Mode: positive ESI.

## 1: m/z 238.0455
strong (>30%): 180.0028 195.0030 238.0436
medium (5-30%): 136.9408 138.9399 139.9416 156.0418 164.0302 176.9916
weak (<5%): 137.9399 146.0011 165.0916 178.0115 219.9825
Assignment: [M+Na]+ of C5H14NO6P, probably glycerol-3-phosphoethanolamine, NCCOP(=O)(O)OCC(O)CO. Confidence 0.76. tR 23 s.
Chance of each structure for C5H14NO6P [M+Na]+: glycerol-3-phosphoethanolamine, NCCOP(=O)(O)OCC(O)CO, p=0.76; something else, p=0.24
Peak formulas, by exact mass: 156.0418 = C3H11NO4P+ (C2H3NaO2 lost); 176.9916 = C3H7NaO5P+ (C2H7NO lost); 180.0028 = C2H8NNaO5P+ (C3H6O lost); 195.0030 = C3H9NaO6P+ (C2H5N lost); 238.0436 = C5H14NNaO6P+ (precursor)

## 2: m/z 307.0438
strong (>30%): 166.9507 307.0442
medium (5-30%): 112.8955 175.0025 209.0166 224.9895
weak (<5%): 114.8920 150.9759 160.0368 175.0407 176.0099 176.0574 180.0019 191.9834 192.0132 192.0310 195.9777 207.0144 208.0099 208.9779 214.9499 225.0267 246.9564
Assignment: Reads as inorganic or metal-containing ion. Confidence 0.80. tR 23 s.

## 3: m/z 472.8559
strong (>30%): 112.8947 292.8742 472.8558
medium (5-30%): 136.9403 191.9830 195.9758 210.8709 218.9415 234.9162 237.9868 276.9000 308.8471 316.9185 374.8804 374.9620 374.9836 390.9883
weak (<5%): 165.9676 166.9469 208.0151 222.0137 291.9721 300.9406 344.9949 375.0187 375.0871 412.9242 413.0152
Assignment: Reads as inorganic or metal-containing ion. Confidence 0.80. tR 25 s.

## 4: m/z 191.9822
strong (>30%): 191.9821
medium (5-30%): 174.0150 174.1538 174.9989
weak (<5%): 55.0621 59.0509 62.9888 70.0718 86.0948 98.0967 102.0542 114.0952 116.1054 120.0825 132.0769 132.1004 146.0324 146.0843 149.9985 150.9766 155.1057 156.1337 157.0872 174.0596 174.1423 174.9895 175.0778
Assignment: Unassigned. tR 27 s.

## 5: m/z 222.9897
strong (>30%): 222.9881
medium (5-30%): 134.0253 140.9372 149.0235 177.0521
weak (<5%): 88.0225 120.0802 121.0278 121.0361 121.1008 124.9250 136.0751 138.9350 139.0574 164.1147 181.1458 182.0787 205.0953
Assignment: No annotation. tR 27 s.

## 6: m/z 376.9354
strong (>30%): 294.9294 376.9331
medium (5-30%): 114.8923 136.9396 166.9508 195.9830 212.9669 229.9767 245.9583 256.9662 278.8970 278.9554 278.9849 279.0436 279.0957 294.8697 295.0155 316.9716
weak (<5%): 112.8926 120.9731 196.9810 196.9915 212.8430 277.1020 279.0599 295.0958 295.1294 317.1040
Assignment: Reads as inorganic or metal-containing ion. Confidence 0.65. tR 28 s.

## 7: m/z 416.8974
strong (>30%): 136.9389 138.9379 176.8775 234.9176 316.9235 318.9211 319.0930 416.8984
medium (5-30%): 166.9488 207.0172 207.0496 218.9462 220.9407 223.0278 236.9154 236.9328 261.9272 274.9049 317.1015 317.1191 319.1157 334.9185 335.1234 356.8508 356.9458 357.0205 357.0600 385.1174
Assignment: Reads as inorganic or metal-containing ion. Confidence 0.80. tR 29 s.

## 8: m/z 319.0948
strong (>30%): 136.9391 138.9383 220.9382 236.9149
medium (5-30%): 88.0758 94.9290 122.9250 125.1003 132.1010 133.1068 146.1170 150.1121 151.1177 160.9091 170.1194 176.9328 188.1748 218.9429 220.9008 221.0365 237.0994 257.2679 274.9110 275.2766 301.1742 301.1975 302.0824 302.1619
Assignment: Low-mass fragments fit 150.1121 C6H16NO3+, 88.0758 C4H10NO+. tR 31 s.

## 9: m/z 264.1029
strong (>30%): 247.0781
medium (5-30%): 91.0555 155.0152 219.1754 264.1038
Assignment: Ranked ion formulas (unconfirmed): C14H15FNO3+ 0.14. tR 37 s.

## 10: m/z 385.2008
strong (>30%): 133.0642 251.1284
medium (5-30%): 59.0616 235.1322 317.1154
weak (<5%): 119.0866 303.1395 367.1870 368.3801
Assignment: C23H29O5+; most likely C23H28O5 as [M+H]+. No structure assigned. Confidence 0.84. tR 60 s.
Peak formulas, by exact mass: 133.0642 = C9H9O+; 235.1322 = C14H19O3+; 251.1284 = C14H19O4+

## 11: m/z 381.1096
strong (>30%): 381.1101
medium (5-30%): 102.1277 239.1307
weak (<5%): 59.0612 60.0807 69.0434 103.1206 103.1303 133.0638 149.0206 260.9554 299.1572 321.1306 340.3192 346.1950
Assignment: Low-mass fragments fit 102.1277 C6H16N+, 60.0807 C3H10N+, 59.0612 C2H7N2+. tR 60 s.

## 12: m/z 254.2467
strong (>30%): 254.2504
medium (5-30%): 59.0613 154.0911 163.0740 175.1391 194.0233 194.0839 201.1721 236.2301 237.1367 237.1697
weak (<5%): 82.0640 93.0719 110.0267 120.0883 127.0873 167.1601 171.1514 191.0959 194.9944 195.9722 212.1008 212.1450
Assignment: No confident match or formula. tR 63 s.

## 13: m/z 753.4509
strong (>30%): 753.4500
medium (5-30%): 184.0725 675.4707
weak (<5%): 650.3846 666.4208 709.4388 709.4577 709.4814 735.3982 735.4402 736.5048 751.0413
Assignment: Ranked ion formulas (unconfirmed): C37H66N2NaO12+ 0.60. The first would be C37H66N2O12 as [M+Na]+. Under C37H66N2NaO12+: fragments: 735.4402 C37H64N2NaO11+, 709.4577 C36H66N2NaO10+, 650.3846 C33H57NNaO10+, 184.0725 C10H11NNaO+. tR 73 s.

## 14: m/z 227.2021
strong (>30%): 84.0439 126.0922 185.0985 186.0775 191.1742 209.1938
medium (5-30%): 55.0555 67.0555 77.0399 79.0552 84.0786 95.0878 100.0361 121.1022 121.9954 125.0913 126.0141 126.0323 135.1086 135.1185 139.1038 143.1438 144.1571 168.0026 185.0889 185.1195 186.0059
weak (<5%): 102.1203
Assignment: Low-mass fragments fit 143.1438 C9H19O+. tR 83 s.

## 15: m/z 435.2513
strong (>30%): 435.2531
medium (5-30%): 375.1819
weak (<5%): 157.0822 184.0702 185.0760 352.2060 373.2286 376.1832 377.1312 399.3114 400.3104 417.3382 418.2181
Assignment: Ion formula C23H40KO5+; adduct and structure open. This ion alone may not settle the call. tR 97 s.

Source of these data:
Organism: Homo sapiens
Dose: 200 µM oleate for 24 h
Medium: delipidated serum DMEM
Strain: HuH-7_Lok
Treatment: BSA-oleate
Material: HuH-7_Lok liver cell line cells
Genotype: PPP1R3B knockdown (shRNA)
Data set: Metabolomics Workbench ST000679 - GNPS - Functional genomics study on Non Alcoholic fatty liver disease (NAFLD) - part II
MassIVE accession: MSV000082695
